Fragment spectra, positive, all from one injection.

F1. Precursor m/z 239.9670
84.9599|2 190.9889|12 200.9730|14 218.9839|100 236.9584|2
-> Reads as inorganic or metal-containing ion. RT = 84 s

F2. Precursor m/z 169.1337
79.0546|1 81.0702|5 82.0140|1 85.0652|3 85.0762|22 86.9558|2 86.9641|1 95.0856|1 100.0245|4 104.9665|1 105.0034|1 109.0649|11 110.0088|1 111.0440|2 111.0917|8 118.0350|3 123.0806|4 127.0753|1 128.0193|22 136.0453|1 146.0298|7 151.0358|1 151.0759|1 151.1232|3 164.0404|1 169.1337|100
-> Ion C9H17N2O+, likely [M+H]+ of C9H16N2O; structure open. RT = 68 s.
Peak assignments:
- 169.1337 C9H17N2O+ precursor
- 151.1232 C9H15N2+
- 111.0917 C6H11N2+
- 109.0649 C7H9O+
- 85.0762 C4H9N2+
- 85.0652 C5H9O+
- 81.0702 C6H9+

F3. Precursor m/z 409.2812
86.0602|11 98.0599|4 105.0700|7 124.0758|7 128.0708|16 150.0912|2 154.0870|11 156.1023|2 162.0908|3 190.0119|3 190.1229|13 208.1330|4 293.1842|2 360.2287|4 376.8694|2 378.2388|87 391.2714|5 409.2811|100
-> Tentative composition C21H37N4O4+. RT = 71 s.
Peak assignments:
- 409.2811 C21H37N4O4+ precursor
- 391.2714 C21H35N4O3+
- 378.2388 C20H32N3O4+
- 360.2287 C20H30N3O3+
- 208.1330 C12H18NO2+
- 190.1229 C12H16NO+
- 154.0870 C8H12NO2+
- 128.0708 C6H10NO2+
- 124.0758 C7H10NO+
- 105.0700 C8H9+
- 98.0599 C5H8NO+
- 86.0602 C4H8NO+

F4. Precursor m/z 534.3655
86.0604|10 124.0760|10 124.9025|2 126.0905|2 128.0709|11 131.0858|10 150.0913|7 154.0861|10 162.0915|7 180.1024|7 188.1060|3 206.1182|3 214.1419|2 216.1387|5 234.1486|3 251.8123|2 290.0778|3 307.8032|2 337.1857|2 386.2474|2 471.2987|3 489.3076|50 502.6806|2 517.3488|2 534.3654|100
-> Mass differences fit C2H7N to 489.3076. Fragments with one fitting formula: 154.0861 C8H12NO2+, 150.0913 C9H12NO+, 131.0858 C10H11+, 128.0709 C6H10NO2+, 124.0760 C7H10NO+, 86.0604 C4H8NO+. RT = 154 s

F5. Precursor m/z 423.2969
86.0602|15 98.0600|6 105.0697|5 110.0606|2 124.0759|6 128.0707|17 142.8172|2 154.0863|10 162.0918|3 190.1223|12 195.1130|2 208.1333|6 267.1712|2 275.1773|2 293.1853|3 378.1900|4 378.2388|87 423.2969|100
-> Mass differences fit C2H7N to 378.2388. Tentative formulas, best first: C22H39N4O4+, score 0.74. Top candidate: [M+H]+ of C22H38N4O4. Assuming C22H39N4O4+: main product ions: 378.2388 C20H32N3O4+, 208.1333 C12H18NO2+, 190.1223 C12H16NO+, 154.0863 C8H12NO2+, 128.0707 C6H10NO2+, 124.0759 C7H10NO+, 105.0697 C8H9+, 98.0600 C5H8NO+, 86.0602 C4H8NO+. RT = 72 s

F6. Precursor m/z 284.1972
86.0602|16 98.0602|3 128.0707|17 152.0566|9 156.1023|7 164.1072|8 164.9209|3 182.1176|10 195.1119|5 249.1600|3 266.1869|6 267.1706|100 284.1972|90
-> Tentatively NCCCC(=O)N1CCC(N2CCCC2C(=O)O)CC1 (C14H25N3O3, [M+H]+). RT = 60 s.
Chance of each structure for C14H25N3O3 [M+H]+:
- NCCCC(=O)N1CCC(N2CCCC2C(=O)O)CC1 (0.58)
- other (0.42)
Peak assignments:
- 284.1972 C14H26N3O3+ precursor
- 267.1706 C14H23N2O3+
- 266.1869 C14H24N3O2+
- 182.1176 C10H16NO2+
- 164.1072 C10H14NO+
- 156.1023 C8H14NO2+
- 128.0707 C6H10NO2+
- 86.0602 C4H8NO+

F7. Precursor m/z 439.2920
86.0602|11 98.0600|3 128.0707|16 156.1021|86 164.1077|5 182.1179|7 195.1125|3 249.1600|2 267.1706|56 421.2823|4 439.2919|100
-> Tentative formulas, best first: C22H39N4O5+, score 0.89. Top candidate: [M+H]+ of C22H38N4O5. Assuming C22H39N4O5+: fragment formulas: 421.2823 C22H37N4O4+, 267.1706 C14H23N2O3+, 182.1179 C10H16NO2+, 164.1077 C10H14NO+, 156.1021 C8H14NO2+, 128.0707 C6H10NO2+, 86.0602 C4H8NO+. RT = 59 s

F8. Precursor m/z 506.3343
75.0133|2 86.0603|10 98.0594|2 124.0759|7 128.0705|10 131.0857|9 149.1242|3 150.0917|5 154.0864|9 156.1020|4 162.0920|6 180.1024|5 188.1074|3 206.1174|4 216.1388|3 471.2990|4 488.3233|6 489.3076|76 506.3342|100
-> Mass differences fit NH3 to 489.3076. Fragments with one fitting formula: 156.1020 C8H14NO2+, 154.0864 C8H12NO2+, 150.0917 C9H12NO+, 131.0857 C10H11+, 128.0705 C6H10NO2+, 124.0759 C7H10NO+, 86.0603 C4H8NO+. Tentative formulas, best first: C25H48NO9+, score 0.42. RT = 152 s

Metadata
Organism listed for the study: Coral
Acquired on: Q Exactive
Study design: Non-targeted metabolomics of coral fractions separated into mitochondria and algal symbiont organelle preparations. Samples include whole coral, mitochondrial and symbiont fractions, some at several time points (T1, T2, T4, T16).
Project: Coral Organelles
Tags: Coral, non-targted metabolomics
